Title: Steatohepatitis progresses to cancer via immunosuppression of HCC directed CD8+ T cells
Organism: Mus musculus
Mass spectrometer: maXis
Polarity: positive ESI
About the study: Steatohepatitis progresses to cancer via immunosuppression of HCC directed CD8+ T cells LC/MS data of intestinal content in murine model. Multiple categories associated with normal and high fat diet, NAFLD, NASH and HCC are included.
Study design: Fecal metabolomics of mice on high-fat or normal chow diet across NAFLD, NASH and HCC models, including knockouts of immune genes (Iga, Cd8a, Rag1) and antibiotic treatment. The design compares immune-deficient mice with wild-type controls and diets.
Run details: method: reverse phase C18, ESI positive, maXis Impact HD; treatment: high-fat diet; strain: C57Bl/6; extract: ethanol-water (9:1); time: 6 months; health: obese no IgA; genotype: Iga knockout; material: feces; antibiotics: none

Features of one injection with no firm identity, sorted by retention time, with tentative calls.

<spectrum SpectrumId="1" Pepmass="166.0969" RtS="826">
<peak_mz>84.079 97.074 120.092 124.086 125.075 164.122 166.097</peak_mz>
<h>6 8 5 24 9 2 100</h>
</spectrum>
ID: Best ion formula, uncertain: C8H12N3O+. A better scan would help confirm this.

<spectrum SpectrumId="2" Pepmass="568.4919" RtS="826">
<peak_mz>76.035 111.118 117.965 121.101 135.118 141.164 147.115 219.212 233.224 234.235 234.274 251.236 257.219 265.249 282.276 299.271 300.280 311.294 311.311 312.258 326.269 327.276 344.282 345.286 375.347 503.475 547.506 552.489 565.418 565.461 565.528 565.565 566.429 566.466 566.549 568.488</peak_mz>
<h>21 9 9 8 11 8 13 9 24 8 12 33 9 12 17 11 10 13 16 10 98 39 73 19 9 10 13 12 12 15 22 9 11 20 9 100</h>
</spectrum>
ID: By mass alone: 141.164 C10H21+, 121.101 C9H13+, 111.118 C8H15+. Formula candidates: C34H66NO5+ (score 0.12, explains 41%).

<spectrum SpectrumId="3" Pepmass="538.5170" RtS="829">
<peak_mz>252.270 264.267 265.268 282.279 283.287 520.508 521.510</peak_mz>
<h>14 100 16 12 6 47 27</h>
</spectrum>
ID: Tentatively the lipid Cer 34:1;O2 (C34H67NO3, [M+H]+).
Peak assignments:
- 520.508: C34H66NO2+ loss of H2O
- 282.279: C18H36NO+
- 264.267: C18H34N+
- 252.270: C17H34N+

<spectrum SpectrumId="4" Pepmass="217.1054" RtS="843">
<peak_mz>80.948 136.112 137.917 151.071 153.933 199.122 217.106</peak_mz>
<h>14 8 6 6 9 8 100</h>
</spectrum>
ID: Likely inorganic or metal-containing ion. A better scan would help confirm this.

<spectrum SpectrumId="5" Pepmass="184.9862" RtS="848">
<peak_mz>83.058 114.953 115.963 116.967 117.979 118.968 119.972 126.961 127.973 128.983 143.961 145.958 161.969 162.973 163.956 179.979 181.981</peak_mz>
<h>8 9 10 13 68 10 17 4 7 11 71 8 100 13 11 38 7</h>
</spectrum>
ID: Likely inorganic or metal-containing ion.

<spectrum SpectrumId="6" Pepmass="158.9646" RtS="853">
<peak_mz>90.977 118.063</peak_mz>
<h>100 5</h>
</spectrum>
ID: Probably not a sample metabolite as such: salt cluster ion, C2H2O4Na3+. A better scan would help confirm this.

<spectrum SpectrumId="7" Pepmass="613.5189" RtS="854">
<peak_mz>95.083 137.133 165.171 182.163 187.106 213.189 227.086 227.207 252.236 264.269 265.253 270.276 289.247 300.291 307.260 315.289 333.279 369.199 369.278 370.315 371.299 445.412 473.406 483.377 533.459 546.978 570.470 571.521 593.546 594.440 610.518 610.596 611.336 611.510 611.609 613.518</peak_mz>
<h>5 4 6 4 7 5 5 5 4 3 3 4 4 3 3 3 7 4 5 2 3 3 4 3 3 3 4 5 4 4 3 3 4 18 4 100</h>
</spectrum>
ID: Best ion formula, uncertain: C40H69O4+. A better scan would help confirm this.

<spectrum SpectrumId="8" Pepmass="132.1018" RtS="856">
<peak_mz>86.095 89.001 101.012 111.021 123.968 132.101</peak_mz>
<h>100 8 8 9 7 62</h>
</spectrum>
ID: Ion formula C6H14NO2+; adduct and structure open. A better scan would help confirm this.

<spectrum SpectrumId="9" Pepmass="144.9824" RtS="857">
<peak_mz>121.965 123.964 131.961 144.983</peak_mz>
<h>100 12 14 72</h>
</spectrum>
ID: Likely inorganic or metal-containing ion.

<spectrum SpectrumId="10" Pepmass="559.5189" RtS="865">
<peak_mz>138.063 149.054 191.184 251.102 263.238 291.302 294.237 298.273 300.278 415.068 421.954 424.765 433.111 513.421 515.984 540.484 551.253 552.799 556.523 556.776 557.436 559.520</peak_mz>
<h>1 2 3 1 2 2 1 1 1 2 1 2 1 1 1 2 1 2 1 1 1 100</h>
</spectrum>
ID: Best ion formula, uncertain: C34H68N2NaO2+. This ion alone may not settle the call.

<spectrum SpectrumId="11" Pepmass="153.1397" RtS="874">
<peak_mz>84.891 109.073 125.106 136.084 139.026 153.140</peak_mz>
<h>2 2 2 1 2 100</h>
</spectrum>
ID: Best ion formula, uncertain: C9H17N2+.

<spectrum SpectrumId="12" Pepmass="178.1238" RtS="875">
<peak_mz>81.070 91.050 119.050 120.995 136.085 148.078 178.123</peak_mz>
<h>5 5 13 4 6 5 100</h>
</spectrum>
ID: Best ion formula, uncertain: C11H16NO+.

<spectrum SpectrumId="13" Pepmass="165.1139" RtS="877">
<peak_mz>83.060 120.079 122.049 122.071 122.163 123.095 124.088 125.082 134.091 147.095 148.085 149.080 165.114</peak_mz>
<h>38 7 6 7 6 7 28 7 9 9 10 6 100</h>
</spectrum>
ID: Ion formula C8H13N4+; adduct and structure open. A better scan would help confirm this.
Peak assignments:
- 165.114: C8H13N4+ precursor
- 125.082: C5H9N4+ loss of C3H4
- 124.088: C6H10N3+ loss of C2H3N
- 122.071: C6H8N3+ loss of C2H5N
- 83.060: C4H7N2+ loss of C4H6N2

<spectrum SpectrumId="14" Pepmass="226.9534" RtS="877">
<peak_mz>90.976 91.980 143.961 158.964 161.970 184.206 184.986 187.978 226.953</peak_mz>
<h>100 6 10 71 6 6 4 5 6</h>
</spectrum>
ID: Probably not a sample metabolite as such: salt cluster ion, C3HO4F3Na3+.

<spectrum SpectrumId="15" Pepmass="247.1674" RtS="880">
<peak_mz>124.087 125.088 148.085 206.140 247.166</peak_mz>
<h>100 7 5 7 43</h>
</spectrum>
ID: Ion formula C12H19N6+; adduct and structure open. A better scan would help confirm this.
Peak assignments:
- 247.166: C12H19N6+ precursor
- 206.140: C10H16N5+ loss of C2H3N
- 124.087: C6H10N3+
